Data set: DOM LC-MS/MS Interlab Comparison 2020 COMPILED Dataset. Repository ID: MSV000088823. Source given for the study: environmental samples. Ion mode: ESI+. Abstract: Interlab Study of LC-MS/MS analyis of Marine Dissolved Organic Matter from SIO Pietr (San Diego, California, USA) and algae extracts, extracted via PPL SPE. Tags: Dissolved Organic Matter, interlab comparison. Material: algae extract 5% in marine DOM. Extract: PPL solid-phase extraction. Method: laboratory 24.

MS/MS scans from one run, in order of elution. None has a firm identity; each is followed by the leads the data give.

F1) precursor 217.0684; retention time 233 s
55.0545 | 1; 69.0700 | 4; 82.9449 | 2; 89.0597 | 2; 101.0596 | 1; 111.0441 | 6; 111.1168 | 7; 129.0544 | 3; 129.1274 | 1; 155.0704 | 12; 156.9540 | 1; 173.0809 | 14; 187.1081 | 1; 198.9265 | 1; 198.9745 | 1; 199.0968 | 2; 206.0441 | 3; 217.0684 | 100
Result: Best ion formula, uncertain: C7H14NaO6+. This ion alone may not settle the call.

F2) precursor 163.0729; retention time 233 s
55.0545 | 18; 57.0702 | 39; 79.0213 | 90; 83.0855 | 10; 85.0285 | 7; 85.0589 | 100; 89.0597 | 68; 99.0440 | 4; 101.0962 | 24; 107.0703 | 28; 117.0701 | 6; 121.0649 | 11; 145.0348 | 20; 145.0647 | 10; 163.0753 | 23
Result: Likely formula C10H10O2 ([M+H]+, ion C10H11O2+). Some main peaks are unassigned, so the spectrum may be mixed.

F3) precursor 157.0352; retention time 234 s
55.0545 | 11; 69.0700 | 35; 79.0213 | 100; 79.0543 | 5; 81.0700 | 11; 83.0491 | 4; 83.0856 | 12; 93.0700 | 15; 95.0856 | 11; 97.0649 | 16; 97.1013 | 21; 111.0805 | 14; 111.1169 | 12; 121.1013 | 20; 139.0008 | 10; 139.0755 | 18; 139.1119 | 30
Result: Best ion formula, uncertain: C4H13O2S2+. Some main peaks are unassigned, so the spectrum may be mixed.

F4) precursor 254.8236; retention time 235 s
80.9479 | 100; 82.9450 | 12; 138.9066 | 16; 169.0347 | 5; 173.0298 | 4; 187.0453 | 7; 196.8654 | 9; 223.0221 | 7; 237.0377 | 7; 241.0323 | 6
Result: Probably not a sample metabolite as such: salt cluster ion, Cl4Na5+. (p = 0.97)

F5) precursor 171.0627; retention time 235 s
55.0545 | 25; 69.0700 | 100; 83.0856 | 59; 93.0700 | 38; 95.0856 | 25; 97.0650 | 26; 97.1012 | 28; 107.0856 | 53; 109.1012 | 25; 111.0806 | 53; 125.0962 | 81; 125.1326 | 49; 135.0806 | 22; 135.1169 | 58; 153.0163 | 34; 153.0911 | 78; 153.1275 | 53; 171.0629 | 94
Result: Likely formula C6H12O4 ([M+Na]+, ion C6H12NaO4+).

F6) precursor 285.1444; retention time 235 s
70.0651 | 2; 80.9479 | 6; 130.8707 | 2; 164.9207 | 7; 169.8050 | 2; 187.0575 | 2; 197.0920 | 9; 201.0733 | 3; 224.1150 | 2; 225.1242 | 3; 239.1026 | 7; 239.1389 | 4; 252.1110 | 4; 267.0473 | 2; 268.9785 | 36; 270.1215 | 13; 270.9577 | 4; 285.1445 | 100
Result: Best ion formula, uncertain: C13H21N2O5+.

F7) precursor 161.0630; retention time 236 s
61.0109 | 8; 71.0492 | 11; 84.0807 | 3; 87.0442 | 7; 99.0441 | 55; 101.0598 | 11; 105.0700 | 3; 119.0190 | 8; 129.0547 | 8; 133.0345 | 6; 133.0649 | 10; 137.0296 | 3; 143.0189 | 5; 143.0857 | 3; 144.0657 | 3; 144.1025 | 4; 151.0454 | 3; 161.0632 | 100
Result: Best ion formula, uncertain: C7H13O2S+. The call may need more than this one scan. (p = 0.70).
Peaks: m/z 161.0632 C7H13O2S+ (precursor); m/z 101.0598 C5H9O2+; m/z 99.0441 C5H7O2+; m/z 87.0442 C4H7O2+; m/z 71.0492 C4H7O+; m/z 61.0109 C2H5S+

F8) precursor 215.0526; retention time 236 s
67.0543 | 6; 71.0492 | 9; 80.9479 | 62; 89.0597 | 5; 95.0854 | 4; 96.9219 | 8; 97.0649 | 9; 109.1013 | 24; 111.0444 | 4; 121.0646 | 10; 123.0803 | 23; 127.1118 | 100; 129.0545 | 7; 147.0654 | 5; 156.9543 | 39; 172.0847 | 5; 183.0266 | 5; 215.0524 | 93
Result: Best ion formula, uncertain: C7H12NaO6+.

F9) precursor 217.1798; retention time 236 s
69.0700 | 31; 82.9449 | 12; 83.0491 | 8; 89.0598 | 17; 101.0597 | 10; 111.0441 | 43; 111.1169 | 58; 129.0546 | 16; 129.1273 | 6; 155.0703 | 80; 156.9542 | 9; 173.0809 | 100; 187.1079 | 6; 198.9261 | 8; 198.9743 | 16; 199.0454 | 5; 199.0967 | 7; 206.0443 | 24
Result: Likely formula C12H24O3 ([M+H]+, ion C12H25O3+).

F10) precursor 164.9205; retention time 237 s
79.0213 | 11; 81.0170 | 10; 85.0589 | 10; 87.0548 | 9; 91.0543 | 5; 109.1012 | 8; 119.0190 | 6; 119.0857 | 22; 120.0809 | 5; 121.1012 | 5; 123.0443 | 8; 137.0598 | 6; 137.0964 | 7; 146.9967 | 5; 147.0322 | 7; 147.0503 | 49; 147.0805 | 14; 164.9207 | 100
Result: No confident match or formula.

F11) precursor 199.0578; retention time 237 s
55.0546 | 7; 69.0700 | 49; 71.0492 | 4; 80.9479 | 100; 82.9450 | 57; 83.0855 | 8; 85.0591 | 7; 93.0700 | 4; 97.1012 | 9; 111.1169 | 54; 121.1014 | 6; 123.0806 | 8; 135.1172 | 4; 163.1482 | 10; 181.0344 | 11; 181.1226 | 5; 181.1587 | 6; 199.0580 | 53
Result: Best ion formula, uncertain: C7H12NaO5+. Some main peaks are unassigned, so the spectrum may be mixed.

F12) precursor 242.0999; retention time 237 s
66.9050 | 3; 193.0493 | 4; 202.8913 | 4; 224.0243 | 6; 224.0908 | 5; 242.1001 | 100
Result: Ion formula C9H17NNaO5+; adduct and structure open. This ion alone may not settle the call.

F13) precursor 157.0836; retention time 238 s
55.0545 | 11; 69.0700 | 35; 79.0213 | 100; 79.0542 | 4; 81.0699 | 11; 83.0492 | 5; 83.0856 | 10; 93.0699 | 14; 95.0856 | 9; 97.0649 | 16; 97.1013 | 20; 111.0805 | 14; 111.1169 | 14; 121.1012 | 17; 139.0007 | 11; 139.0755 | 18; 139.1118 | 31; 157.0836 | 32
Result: Likely formula C6H14O3 ([M+Na]+, ion C6H14NaO3+). Some main peaks are unassigned, so the spectrum may be mixed.

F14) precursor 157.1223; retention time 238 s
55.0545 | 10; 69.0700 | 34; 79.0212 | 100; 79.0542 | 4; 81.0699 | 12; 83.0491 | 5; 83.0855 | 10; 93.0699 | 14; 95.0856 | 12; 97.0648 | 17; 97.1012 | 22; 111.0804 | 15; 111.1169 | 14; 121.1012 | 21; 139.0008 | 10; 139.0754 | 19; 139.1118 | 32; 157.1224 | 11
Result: Likely formula C9H16O2 ([M+H]+, ion C9H17O2+). (p = 0.95).
Peaks: m/z 157.1224 C9H17O2+ (precursor); m/z 139.1118 C9H15O+; m/z 121.1012 C9H13+; m/z 111.1169 C8H15+; m/z 111.0804 C7H11O+; m/z 97.1012 C7H13+; m/z 97.0648 C6H9O+; m/z 95.0856 C7H11+; m/z 93.0699 C7H9+; m/z 83.0855 C6H11+; m/z 83.0491 C5H7O+; m/z 81.0699 C6H9+; m/z 79.0542 C6H7+; m/z 69.0700 C5H9+; m/z 55.0545 C4H7+
Candidates for C9H16O2 [M+H]+, with the chance of each: Delta-nonalactone, CCCCC1CCCC(=O)O1 0.10; something else 0.90

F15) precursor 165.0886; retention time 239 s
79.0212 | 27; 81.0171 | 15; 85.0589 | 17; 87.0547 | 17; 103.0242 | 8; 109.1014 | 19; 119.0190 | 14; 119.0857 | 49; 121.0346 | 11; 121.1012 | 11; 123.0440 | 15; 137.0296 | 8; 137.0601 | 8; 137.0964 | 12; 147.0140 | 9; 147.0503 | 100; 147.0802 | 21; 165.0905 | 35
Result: By mass alone: 109.1014 C8H13+.

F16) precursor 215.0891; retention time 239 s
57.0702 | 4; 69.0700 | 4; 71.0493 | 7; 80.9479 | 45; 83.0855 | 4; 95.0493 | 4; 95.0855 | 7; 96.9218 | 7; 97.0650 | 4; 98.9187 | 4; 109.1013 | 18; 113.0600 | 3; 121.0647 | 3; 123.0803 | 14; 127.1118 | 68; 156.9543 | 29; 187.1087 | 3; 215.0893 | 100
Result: Best ion formula, uncertain: C8H16NaO5+. The call may need more than this one scan. (p = 0.74).
Peaks: m/z 215.0893 C8H16NaO5+ (precursor); m/z 123.0803 C8H11O+; m/z 121.0647 C8H9O+; m/z 113.0600 C6H9O2+; m/z 97.0650 C6H9O+; m/z 95.0855 C7H11+; m/z 95.0493 C6H7O+; m/z 83.0855 C6H11+; m/z 71.0493 C4H7O+; m/z 69.0700 C5H9+; m/z 57.0702 C4H9+

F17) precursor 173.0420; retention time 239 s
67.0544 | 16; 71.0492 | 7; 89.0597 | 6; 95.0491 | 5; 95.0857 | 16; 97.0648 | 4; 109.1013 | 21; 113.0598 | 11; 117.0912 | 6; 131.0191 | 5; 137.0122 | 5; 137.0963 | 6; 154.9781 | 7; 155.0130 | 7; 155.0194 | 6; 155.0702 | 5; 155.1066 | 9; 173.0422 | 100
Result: By mass alone: 89.0597 C4H9O2+, 71.0492 C4H7O+. Possible markers: 89.0597 (polyethylene glycol unit).

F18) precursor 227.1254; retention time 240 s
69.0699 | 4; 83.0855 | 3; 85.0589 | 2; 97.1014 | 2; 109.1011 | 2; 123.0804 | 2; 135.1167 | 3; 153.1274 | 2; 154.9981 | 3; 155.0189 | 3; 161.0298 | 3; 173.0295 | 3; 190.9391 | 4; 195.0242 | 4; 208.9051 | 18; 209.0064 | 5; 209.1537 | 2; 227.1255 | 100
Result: Best ion formula, uncertain: C10H20NaO4+. This scan alone may not settle the call.

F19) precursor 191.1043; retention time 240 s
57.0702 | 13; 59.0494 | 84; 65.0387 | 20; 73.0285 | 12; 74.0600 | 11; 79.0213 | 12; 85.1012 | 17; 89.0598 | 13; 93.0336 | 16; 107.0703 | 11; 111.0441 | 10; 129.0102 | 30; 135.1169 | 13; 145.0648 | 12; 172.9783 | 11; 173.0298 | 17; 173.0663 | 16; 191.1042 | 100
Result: Best ion formula, uncertain: C10H16NaO2+. (p = 0.89).
Peaks: m/z 191.1042 C10H16NaO2+ (precursor); m/z 111.0441 C6H7O2+; m/z 93.0336 C6H5O+; m/z 85.1012 C6H13+; m/z 73.0285 C3H5O2+; m/z 65.0387 C5H5+; m/z 59.0494 C3H7O+; m/z 57.0702 C4H9+

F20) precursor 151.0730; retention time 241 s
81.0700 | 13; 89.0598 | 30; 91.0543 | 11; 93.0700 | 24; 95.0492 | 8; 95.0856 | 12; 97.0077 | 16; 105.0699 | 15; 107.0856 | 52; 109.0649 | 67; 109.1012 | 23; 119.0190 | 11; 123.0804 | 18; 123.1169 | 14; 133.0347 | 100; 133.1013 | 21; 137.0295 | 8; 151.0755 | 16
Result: Ion formula C9H11O2+; adduct and structure open.

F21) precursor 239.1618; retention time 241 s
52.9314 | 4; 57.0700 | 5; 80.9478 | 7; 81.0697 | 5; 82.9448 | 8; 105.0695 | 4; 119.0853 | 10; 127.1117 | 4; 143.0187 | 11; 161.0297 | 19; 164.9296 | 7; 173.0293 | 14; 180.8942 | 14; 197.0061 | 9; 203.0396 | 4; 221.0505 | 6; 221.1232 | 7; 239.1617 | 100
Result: Best ion formula, uncertain: C12H24NaO3+. This ion alone may not settle the call.

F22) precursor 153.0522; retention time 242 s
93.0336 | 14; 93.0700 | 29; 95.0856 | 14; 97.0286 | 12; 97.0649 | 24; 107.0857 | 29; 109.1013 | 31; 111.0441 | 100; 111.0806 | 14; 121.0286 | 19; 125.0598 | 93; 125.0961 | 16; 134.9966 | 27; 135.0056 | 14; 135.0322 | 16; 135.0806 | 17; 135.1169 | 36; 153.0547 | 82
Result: By mass alone: 111.0441 C6H7O2+, 97.0649 C6H9O+, 97.0286 C5H5O2+.

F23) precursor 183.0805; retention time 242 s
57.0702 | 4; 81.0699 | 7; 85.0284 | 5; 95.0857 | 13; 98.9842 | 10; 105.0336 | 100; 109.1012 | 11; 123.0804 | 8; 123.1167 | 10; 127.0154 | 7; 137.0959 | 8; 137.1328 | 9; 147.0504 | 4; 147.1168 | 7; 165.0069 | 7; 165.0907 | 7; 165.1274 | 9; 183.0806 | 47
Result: Tentatively Benzophenone, O=C(c1ccccc1)c1ccccc1 or a related isomer (C13H10O, [M+H]+). (p = 0.55).
Peaks: m/z 183.0806 C13H11O+ (precursor); m/z 105.0336 C7H5O+
Candidates for C13H10O [M+H]+, with the chance of each: Benzophenone, O=C(c1ccccc1)c1ccccc1 0.32; something else 0.68

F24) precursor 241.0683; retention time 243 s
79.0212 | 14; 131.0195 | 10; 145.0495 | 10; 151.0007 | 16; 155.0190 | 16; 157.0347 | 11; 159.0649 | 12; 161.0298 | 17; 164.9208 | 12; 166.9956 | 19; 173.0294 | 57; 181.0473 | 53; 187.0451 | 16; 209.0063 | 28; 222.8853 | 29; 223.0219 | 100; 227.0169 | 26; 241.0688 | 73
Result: Ion formula C9H14NaO6+; adduct and structure open.

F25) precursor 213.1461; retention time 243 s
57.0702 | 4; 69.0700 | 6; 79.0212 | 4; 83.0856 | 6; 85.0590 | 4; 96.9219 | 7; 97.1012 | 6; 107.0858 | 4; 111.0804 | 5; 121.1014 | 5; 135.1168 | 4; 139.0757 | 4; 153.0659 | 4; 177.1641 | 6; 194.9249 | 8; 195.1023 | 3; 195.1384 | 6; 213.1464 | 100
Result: Ion formula C10H22NaO3+; adduct and structure open. This ion alone may not settle the call.
